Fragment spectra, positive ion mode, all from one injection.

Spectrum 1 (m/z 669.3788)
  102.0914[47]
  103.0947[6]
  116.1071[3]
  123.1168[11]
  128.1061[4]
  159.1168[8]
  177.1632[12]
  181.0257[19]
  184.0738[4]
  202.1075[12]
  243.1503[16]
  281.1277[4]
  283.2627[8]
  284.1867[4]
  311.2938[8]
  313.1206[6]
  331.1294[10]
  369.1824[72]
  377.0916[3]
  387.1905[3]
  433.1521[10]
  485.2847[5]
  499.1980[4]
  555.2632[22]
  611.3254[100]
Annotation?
By mass alone: 159.1168 C12H15+, 123.1168 C9H15+, 102.0914 C5H12NO+. Eluted at 1358 s.

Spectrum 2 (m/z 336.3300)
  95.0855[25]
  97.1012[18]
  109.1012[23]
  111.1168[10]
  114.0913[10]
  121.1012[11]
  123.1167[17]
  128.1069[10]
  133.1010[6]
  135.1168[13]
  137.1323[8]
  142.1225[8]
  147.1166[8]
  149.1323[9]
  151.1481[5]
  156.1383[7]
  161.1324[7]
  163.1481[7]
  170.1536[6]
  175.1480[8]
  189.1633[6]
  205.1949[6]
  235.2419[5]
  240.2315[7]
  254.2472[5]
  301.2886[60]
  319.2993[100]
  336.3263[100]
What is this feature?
By mass alone: 135.1168 C10H15+, 133.1010 C10H13+, 123.1167 C9H15+, 121.1012 C9H13+, 111.1168 C8H15+, 109.1012 C8H13+, 97.1012 C7H13+, 95.0855 C7H11+. Eluted at 1532 s.

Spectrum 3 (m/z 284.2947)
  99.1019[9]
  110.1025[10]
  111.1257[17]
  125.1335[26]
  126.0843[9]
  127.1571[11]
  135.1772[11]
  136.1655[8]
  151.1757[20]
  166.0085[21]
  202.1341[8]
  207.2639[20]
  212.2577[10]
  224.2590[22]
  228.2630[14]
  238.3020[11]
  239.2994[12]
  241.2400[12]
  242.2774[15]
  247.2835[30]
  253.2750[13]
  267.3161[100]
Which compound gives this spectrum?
Ion formula C18H38NO+; adduct and structure open. Much of the strong signal is not assigned to this ion. Eluted at 1364 s.

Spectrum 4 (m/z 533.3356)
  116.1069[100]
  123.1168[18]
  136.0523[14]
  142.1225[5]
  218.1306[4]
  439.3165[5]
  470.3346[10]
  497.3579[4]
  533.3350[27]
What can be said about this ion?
By mass alone: 123.1168 C9H15+. Ranked ion formulas (unconfirmed): C26H50N2O7P+ (94% of fragment height). Eluted at 1310 s.

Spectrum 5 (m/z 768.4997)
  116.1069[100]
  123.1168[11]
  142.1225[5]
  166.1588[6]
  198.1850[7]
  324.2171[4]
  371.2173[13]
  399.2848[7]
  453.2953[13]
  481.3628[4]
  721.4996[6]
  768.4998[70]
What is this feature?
By mass alone: 166.1588 C11H20N+, 123.1168 C9H15+. Eluted at 1343 s.

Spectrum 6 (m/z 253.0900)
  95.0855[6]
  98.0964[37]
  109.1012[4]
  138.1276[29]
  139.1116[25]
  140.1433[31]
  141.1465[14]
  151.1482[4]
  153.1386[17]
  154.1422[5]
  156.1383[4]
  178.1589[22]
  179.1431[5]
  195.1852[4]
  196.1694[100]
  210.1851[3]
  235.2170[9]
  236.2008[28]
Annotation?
By mass alone: 95.0855 C7H11+. Eluted at 1392 s.

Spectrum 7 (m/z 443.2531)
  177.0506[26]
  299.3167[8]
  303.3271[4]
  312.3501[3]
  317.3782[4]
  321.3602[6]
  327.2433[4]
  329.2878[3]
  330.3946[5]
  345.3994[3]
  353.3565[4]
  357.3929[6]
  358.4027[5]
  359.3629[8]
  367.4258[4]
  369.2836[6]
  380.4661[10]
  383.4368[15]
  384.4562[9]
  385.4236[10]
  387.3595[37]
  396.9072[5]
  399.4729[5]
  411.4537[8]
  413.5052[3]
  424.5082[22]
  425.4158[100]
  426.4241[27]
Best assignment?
Best ion formula, uncertain: C21H41NaO6P+. A better scan would help confirm this. Eluted at 1387 s.

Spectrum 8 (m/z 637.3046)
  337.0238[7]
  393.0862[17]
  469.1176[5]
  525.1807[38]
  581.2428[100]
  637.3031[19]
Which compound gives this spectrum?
Precursor loses C4H8 to 581.2428. Ranked ion formulas (unconfirmed): C27H50NaO15+ (100% of fragment height). Eluted at 1491 s.

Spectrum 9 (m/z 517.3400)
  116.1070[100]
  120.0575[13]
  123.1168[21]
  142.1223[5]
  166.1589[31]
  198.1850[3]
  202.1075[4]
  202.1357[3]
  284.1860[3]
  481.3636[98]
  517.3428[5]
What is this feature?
Best ion formula, uncertain: C27H50ClN2O5+. Eluted at 1428 s.
Peak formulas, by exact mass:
- 116.1070: C6H14NO+
- 120.0575: C5H11ClN+
- 123.1168: C9H15+
- 142.1223: C8H16NO+
- 166.1589: C11H20N+
- 202.1075: C9H16NO4+
- 481.3636: C27H49N2O5+ loss of HCl
- 517.3428: C27H50ClN2O5+ (precursor)

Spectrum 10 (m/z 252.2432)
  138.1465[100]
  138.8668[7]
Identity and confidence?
Ion formula C15H30N3+; adduct and structure open. A better scan would help confirm this. Much of the strong signal is not assigned to this ion. Eluted at 1472 s.

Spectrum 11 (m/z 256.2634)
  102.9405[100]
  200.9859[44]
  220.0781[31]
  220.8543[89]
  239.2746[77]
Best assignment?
Best ion formula, uncertain: C16H34NO+. Much of the strong signal is not assigned to this ion. Eluted at 1487 s.

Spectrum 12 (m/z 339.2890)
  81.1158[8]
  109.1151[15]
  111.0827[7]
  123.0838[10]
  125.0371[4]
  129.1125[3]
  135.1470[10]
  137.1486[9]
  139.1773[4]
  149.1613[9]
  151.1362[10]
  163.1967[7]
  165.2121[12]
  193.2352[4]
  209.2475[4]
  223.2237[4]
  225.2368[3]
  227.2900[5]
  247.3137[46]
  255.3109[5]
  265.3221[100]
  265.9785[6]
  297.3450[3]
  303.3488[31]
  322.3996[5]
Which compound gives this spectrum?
Ion formula C21H39O3+; adduct and structure open. A better scan would help confirm this. Much of the strong signal is not assigned to this ion. Eluted at 1618 s.

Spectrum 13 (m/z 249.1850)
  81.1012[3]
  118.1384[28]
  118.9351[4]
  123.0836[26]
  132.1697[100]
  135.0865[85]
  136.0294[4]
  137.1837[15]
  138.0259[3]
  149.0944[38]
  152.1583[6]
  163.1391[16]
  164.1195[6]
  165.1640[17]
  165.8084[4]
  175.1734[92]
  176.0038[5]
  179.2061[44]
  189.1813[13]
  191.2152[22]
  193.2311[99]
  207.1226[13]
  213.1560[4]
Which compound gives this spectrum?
Ion formula C16H25O2+; adduct and structure open. A better scan would help confirm this. Much of the strong signal is not assigned to this ion. Eluted at 1306 s.

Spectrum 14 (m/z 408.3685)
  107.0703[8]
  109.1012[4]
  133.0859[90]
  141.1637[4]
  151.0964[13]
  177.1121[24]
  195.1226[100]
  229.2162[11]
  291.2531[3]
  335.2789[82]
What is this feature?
Ion C22H50NO5+, likely [M+NH4]+ of C22H46O5; structure open. Eluted at 1414 s.
Chance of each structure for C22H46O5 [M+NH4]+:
- 2-[2-[2-(2-tetradecoxyethoxy)ethoxy]ethoxy]ethanol, CCCCCCCCCCCCCCOCCOCCOCCOCCO: 47%
- CCCCCCCCCCC(C)CCOCCOCCOCCOCCO (in silico): 3%
- other: 50%
Peak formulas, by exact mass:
- 107.0703: C4H11O3+
- 141.1637: C10H21+
- 151.0964: C6H15O4+
- 195.1226: C8H19O5+
- 335.2789: C18H39O5+ loss of C4H11N

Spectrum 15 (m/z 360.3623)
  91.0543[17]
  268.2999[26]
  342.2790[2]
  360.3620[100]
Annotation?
Tentatively Cetalkonium, CCCCCCCCCCCCCCCC[N+](C)(C)Cc1ccccc1 or a related isomer (C25H46N, [M]+). Eluted at 1433 s.
Chance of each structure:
- Cetalkonium, CCCCCCCCCCCCCCCC[N+](C)(C)Cc1ccccc1 as [M]+: 60%
- N-benzyl-7-methyl-N-(7-methyloctyl)octan-1-amine, CC(C)CCCCCCN(CCCCCCC(C)C)Cc1ccccc1 as [M+H]+: 5%
- other: 35%
Peak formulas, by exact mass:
- 91.0543: C7H7+
- 268.2999: C18H38N+ loss of C7H8
- 360.3620: C25H46N+ (precursor)

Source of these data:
Source: Homo sapiens
Acquired on: LTQ Orbitrap Velos
Sample: time: 48 h; treatment: icMERS-CoV infection; method: lipidomics LC-MS/MS positive mode, HSS T3 column, LTQ Orbitrap Velos; material: primary human airway epithelial cells
Project: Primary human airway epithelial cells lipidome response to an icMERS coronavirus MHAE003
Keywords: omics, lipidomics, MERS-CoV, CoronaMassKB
